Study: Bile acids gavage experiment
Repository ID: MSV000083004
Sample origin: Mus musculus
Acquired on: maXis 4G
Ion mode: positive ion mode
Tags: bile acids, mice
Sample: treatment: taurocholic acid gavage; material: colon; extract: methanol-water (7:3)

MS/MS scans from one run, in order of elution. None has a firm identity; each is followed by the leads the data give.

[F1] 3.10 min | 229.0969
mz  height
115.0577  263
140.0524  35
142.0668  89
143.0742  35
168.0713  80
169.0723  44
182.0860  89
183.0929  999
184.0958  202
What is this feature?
Ion C13H13N2O2+, likely [M+H]+ of C13H12N2O2; structure open. This scan alone may not settle the call. (p = 0.84).
Fragment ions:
  183.0929 C12H11N2+ loss of CH2O2
Chance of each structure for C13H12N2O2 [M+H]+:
  CC1=NC(C(=O)O)Cc2c1[nH]c1ccccc21 (0.32)
  CC1=NCC(C(=O)O)c2c1[nH]c1ccccc21 (0.04)
  none of these (0.64)

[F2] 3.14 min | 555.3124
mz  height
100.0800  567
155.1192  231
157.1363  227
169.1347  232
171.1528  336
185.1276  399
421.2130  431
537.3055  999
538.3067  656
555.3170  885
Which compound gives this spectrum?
Precursor loses H2O to 537.3055. Fragments with one fitting formula: 169.1347 C9H17N2O+, 155.1192 C8H15N2O+.

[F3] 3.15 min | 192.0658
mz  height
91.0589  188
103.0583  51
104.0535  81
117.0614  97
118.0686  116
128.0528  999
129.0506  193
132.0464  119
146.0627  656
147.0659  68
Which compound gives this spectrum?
Tentative composition C10H10NO3+. This scan alone may not settle the call. Much of the strong signal is not assigned to this ion.

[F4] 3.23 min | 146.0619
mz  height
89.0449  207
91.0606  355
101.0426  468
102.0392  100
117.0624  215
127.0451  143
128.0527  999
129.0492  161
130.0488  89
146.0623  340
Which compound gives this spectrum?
Tentative composition C6H12NOS+. The call may need more than this one scan. (p = 0.73).
Fragment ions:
  146.0623 precursor
  128.0527 C6H10NS+ loss of H2O
  101.0426 C5H9S+ loss of CH3NO

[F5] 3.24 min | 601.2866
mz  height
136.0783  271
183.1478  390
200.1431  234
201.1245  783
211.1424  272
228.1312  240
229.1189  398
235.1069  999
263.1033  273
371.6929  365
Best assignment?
Unknown.

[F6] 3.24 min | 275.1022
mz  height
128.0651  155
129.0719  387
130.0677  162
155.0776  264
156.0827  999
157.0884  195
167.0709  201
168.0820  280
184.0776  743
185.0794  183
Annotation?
Tentative composition C14H15N2O4+. This scan alone may not settle the call. Much of the strong signal is not assigned to this ion.

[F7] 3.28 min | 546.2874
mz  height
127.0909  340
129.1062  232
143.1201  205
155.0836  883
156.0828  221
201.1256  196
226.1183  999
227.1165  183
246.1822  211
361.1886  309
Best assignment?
Tentative composition C30H41N3NaO5+. This ion alone may not settle the call. (p = 0.57).
Fragment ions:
  361.1886 C21H26N2NaO2+
  227.1165 C12H16N2NaO+
  201.1256 C12H18NaO+

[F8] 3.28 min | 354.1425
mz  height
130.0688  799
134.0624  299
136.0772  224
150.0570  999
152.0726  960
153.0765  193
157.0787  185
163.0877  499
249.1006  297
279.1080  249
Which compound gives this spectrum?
Tentative composition C19H20N3O4+. This scan alone may not settle the call. Much of the strong signal is not assigned to this ion.

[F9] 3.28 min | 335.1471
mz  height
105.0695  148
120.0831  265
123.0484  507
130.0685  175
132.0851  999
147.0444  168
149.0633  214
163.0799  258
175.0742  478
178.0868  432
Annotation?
Tentative composition C18H23O6+. This scan alone may not settle the call. Much of the strong signal is not assigned to this ion.

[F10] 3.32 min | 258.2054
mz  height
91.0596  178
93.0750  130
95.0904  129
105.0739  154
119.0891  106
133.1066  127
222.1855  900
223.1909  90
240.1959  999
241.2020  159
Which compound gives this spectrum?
Ion C14H28NO3+, likely [M+H]+ of C14H27NO3; structure open. This scan alone may not settle the call. (p = 0.79).
Fragment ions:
  240.1959 C14H26NO2+ loss of H2O
  222.1855 C14H24NO+ loss of 2 H2O

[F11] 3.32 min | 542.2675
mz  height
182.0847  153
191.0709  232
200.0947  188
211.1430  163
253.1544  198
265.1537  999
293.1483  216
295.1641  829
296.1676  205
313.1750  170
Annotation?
Ion C25H40N3O10+, likely [M+H]+ of C25H39N3O10; structure open. (p = 0.89).
Fragment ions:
  313.1750 C15H25N2O5+
  265.1537 C14H21N2O3+
  253.1544 C13H21N2O3+
  200.0947 C12H12N2O+•
  191.0709 C11H11O3+
  182.0847 C12H10N2+•
Chance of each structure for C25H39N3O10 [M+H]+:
  CC(C)CC(NC(=O)C(NCC(=O)C(O)C(O)C(O)CO)C(C)O)C(=O)NC(Cc1ccccc1)C(=O)O (in silico) (0.18)
  CCC(C)C(NC(=O)C(NCC(=O)C(O)C(O)C(O)CO)C(C)O)C(=O)NC(Cc1ccccc1)C(=O)O (in silico) (0.03)
  none of these (0.79)

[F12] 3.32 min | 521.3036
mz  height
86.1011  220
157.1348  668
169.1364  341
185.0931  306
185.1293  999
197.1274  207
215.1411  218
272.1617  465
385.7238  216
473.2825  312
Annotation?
Fragments with one fitting formula: 157.1348 C8H17N2O+.

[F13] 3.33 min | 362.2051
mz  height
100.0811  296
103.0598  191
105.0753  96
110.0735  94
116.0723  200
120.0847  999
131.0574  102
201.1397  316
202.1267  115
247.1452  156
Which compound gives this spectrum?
Tentative composition C19H28N3O4+. This scan alone may not settle the call. Much of the strong signal is not assigned to this ion.

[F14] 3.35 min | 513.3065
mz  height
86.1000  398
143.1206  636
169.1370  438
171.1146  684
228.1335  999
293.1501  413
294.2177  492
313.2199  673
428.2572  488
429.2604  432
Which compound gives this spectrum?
Unknown.

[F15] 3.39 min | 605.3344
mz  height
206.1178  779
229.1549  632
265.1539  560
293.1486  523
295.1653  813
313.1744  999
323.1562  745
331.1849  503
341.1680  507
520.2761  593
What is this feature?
Ion C27H49N4O11+, likely [M+H]+ of C27H48N4O11; structure open. (p = 0.87).
Fragment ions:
  520.2761 C24H42NO11+ loss of C3H7N3
  341.1680 C11H25N4O8+
  331.1849 C10H27N4O8+
  295.1653 C15H23N2O4+
  293.1486 C15H21N2O4+
  265.1539 C14H21N2O3+
  229.1549 C11H21N2O3+
  206.1178 C12H16NO2+
